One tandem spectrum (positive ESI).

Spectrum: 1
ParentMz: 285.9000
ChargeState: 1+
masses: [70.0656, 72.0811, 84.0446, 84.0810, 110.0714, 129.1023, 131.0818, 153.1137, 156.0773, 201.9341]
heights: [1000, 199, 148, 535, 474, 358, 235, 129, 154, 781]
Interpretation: Low-mass fragments fit 84.0810 C5H10N+, 84.0446 C4H6NO+, 72.0811 C4H10N+, 70.0656 C4H8N+. Often a marker: 84.0810 (lysine or pipecolate immonium), 70.0656 (proline immonium); isomers are possible. RT = 15 s

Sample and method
Organism or sample type: Mus musculus
Acquired on: Q Exactive
Preparation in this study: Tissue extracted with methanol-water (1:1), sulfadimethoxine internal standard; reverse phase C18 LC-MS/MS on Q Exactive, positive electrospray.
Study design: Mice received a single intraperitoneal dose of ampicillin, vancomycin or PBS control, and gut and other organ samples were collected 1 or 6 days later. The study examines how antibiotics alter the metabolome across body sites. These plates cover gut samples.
Extract: methanol-water (1:1)
Material: duodenum
Method: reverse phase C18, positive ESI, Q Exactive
Title: ABX 3D Mouse Plates 1-16
MassIVE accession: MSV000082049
